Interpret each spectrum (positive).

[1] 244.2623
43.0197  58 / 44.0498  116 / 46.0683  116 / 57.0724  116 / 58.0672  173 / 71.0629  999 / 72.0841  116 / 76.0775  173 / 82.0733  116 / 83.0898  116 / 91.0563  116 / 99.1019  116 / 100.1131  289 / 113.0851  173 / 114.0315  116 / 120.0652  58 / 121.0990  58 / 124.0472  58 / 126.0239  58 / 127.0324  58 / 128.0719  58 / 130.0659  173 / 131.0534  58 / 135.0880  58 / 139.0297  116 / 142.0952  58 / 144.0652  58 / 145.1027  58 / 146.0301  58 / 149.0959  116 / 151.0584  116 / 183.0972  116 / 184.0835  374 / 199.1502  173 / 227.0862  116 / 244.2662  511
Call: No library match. No formula scored well. Low-mass fragments fit 100.1131 C6H14N+, 44.0498 C2H6N+, 43.0197 C2H3O+. The spectrum may be mixed. Retention time: 80 s.

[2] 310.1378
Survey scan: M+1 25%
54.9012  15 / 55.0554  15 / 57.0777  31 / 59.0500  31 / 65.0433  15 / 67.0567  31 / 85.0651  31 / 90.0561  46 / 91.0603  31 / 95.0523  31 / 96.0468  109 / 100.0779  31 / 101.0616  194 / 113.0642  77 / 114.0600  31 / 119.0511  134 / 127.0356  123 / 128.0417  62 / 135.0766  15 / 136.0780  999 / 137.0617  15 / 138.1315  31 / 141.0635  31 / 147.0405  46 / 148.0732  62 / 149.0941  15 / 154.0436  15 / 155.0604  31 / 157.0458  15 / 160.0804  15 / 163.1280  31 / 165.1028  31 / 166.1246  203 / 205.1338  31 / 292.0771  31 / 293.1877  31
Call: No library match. Formula candidates: C14H20N3O5+ (score 0.26, explains 67%). Low-mass fragments fit 101.0616 C5H9O2+. Retention time: 80 s.

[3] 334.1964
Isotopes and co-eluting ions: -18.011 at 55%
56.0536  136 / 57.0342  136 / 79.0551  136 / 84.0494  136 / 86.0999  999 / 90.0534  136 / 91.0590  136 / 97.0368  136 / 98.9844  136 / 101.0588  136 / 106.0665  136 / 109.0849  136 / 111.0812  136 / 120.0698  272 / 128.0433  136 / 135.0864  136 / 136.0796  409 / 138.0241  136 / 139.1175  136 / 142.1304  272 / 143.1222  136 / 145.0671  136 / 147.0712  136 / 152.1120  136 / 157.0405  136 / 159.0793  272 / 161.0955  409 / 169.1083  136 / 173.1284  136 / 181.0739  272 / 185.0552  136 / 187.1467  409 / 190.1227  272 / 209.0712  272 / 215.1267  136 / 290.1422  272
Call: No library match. No formula scored well. Low-mass fragments fit 106.0665 C7H8N+, 79.0551 C6H7+, 57.0342 C3H5O+. Retention time: 80 s.

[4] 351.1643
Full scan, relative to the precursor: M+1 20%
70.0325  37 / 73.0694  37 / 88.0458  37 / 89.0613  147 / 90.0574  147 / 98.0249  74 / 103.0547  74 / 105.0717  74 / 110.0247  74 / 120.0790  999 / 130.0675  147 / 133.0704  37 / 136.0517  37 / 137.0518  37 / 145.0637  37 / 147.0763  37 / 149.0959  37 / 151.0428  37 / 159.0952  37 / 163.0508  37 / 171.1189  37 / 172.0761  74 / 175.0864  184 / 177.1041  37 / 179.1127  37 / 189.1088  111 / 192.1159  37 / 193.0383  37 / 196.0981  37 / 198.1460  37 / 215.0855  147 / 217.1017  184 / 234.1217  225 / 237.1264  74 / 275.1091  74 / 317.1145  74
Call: Best ion formula, uncertain: C16H23N4O5+. Retention time: 80 s.
Fragment ions: 89.0613: C4H9O2+; 98.0249: C4H4NO2+; 103.0547: C8H7+; 105.0717: C8H9+; 110.0247: C5H4NO2+; 130.0675: C9H8N+; 172.0761: C11H10NO+; 175.0864: C10H11N2O+; 237.1264: C12H17N2O3+
Possible structures for C16H22N4O5 [M+H]+ (probability): Phe-Asn-Ala, CC(NC(=O)C(CC(N)=O)NC(=O)C(N)Cc1ccccc1)C(=O)O 0.14; Asn-Phe-Ala, CC(NC(=O)C(Cc1ccccc1)NC(=O)C(N)CC(N)=O)C(=O)O 0.04; not listed 0.82

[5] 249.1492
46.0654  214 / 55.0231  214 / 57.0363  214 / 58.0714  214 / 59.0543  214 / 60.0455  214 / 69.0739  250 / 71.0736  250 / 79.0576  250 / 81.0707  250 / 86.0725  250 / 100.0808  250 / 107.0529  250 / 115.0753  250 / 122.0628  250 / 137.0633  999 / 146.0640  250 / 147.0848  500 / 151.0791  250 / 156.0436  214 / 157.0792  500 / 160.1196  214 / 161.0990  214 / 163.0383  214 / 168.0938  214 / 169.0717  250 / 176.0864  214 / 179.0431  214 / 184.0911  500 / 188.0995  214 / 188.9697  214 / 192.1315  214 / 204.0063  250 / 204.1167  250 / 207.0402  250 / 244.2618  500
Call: Best ion formula, uncertain: C15H21O3+. Another ion of the same compound would help confirm this. Some main peaks are unassigned, so the spectrum may be mixed. Retention time: 81 s.

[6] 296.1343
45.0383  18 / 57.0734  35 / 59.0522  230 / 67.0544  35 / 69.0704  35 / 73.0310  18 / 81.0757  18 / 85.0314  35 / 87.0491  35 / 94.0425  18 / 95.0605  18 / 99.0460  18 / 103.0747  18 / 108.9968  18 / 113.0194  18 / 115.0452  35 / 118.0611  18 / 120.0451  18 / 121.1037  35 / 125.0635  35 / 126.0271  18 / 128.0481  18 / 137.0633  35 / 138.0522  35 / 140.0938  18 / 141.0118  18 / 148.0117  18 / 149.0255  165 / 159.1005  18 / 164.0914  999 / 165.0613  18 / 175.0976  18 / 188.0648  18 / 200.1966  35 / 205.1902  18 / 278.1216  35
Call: Likely formula C12H17N5O4 ([M+H]+, ion C12H18N5O4+). Class: Purine nucleosides. Retention time: 81 s.
Fragment ions: 149.0255: C8H5O3+
Possible structures for C12H17N5O4 [M+H]+ (probability): N6,N6-Dimethyladenosine, CN(C)c1ncnc2c1ncn2C1OC(CO)C(O)C1O 0.28; n6-ethyladenosine, CCNc1ncnc2c1ncn2C1OC(CO)C(O)C1O 0.05; not listed 0.67

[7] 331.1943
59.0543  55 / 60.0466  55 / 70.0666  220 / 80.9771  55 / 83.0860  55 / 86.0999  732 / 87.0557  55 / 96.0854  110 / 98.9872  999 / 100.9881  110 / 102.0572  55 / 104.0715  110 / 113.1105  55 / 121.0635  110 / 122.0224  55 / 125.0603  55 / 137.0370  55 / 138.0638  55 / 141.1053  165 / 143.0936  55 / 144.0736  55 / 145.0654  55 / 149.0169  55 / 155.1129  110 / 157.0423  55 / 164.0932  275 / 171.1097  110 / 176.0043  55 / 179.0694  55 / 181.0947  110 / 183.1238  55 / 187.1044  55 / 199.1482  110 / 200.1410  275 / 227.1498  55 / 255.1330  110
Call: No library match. No formula scored well. Low-mass fragments fit 104.0715 C4H10NO2+, 102.0572 C4H8NO2+, 87.0557 C3H7N2O+, 83.0860 C6H11+, 70.0666 C4H8N+. Possible markers: 70.0666 (proline immonium). Retention time: 81 s.

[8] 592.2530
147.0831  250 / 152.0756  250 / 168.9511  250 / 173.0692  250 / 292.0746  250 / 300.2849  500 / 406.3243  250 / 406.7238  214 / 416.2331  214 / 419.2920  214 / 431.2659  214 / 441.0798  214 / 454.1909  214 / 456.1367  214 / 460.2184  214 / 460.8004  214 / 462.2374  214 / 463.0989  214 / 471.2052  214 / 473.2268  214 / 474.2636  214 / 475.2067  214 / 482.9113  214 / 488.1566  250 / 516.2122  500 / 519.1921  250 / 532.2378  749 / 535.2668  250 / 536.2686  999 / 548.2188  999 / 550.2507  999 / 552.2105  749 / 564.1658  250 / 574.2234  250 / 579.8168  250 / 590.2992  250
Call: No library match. No formula scored well. Neutral losses: C2H2O to 550.2507, C2H4O2 to 532.2378, C5H8O4 to 460.2184. Retention time: 81 s.

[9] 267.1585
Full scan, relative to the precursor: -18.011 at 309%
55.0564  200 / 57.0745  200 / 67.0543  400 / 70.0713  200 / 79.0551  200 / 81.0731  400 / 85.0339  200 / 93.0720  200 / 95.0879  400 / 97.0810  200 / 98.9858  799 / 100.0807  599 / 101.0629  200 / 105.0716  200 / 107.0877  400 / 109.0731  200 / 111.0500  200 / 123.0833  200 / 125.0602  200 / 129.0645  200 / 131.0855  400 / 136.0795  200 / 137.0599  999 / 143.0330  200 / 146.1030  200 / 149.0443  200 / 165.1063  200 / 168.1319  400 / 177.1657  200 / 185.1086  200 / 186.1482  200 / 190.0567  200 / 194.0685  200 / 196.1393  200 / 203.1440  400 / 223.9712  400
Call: Best ion formula, uncertain: C15H23O4+. Some main peaks are unassigned, so the spectrum may be mixed. Retention time: 82 s.

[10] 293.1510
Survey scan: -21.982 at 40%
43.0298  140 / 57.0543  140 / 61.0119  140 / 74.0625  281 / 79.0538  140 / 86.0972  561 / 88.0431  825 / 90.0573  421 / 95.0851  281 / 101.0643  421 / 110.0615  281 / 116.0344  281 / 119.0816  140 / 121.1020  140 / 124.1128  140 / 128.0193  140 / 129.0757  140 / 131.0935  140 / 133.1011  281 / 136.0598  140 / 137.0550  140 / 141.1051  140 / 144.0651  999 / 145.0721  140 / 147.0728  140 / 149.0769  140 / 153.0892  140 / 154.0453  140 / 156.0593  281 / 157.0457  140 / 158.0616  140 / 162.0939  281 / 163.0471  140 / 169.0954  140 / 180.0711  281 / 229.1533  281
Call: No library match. No formula scored well. Low-mass fragments fit 119.0816 C4H11N2O2+, 116.0344 C4H6NO3+, 86.0972 C5H12N+. Possible markers: 86.0972 (leucine or isoleucine immonium). Retention time: 82 s.

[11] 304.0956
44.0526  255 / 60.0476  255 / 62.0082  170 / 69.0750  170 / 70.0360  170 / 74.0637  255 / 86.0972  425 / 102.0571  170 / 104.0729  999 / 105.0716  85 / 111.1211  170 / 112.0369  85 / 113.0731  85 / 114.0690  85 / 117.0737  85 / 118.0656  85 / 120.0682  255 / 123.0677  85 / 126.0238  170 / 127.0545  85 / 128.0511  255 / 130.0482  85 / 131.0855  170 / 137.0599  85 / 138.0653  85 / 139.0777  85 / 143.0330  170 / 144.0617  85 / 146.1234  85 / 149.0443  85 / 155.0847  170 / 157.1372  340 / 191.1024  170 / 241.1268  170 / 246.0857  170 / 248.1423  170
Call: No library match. No formula scored well. Low-mass fragments fit 128.0511 C9H6N+, 113.0731 C5H9N2O+, 105.0716 C8H9+, 104.0729 C4H10NO2+, 102.0571 C4H8NO2+, 86.0972 C5H12N+. Possible markers: 86.0972 (leucine or isoleucine immonium). Retention time: 82 s.

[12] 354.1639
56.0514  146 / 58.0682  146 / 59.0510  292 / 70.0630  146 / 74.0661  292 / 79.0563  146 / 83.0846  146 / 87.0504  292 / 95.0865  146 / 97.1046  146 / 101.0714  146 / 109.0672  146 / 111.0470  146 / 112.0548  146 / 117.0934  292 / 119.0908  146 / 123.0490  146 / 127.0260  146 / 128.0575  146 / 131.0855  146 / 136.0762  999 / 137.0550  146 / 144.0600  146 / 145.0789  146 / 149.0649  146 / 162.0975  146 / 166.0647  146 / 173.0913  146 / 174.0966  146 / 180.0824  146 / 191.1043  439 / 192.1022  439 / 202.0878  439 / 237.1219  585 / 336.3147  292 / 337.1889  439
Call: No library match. No formula scored well. Low-mass fragments fit 117.0934 C6H13O2+, 109.0672 C7H9O+, 101.0714 C4H9N2O+, 95.0865 C7H11+, 83.0846 C6H11+, 79.0563 C6H7+, 59.0510 C3H7O+, 56.0514 C3H6N+. Retention time: 82 s.

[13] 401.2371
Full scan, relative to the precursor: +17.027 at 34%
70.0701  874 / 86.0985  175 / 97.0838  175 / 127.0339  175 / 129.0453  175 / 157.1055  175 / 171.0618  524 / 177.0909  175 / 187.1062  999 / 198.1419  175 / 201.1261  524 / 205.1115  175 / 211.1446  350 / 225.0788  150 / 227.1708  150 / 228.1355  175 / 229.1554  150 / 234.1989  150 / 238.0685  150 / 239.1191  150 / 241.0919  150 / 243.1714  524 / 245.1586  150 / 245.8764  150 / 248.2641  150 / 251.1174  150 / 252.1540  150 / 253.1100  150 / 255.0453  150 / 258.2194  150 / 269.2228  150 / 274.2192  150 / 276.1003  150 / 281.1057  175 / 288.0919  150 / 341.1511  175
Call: Best ion formula, uncertain: C18H33N4O6+. The call may need more than this one scan. Retention time: 82 s.

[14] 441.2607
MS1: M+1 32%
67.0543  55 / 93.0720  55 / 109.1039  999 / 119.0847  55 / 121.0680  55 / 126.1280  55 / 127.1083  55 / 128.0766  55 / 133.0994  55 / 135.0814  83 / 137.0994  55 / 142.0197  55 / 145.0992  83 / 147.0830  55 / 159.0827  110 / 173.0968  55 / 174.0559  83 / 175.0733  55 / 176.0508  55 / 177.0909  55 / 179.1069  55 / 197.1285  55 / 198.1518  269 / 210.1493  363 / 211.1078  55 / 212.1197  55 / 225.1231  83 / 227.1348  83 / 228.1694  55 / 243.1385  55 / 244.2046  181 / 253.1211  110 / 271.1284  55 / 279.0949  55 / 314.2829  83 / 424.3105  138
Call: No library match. No formula scored well. Low-mass fragments fit 126.1280 C8H16N+, 93.0720 C7H9+. Retention time: 82 s.

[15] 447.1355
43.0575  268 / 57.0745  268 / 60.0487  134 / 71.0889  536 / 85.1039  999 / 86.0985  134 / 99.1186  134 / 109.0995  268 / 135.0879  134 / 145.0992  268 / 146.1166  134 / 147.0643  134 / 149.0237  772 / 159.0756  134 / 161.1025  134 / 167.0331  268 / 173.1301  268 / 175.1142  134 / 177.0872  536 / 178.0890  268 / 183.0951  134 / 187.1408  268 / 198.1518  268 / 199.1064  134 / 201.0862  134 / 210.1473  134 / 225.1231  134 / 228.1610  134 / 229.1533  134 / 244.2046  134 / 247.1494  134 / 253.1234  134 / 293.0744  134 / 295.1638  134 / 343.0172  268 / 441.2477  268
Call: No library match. No formula scored well. Low-mass fragments fit 99.1186 C7H15+, 86.0985 C5H12N+. The spectrum may be mixed. Retention time: 82 s.

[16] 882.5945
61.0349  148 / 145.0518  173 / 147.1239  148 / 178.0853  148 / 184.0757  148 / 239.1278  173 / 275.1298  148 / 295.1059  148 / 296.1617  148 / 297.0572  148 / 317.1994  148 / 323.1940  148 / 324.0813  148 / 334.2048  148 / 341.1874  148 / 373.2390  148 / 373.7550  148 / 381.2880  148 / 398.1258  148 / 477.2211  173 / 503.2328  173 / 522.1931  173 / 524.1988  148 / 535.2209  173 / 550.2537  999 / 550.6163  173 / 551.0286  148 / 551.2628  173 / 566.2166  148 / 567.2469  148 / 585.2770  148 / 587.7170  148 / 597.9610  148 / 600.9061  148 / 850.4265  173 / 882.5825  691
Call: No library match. No formula scored well. Low-mass fragments fit 147.1239 C5H15N4O+. Retention time: 83 s.

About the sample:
Sample origin: Haliotis discus hannai
Instrument: ABI Sciex 5600 TripleTOF
Material: hepatopancreas
Acclimation: 30 °C for 62 days
Treatment: 31 °C acute heat for 3 hours
Method: positive ion mode, HILIC
Sample: heat exposure: group H exposure to 31°C for 3hours; chromatography: HILIC; Acquity UPLC BEH Amide (100 x 2.1mm, 1.7µm)
Project: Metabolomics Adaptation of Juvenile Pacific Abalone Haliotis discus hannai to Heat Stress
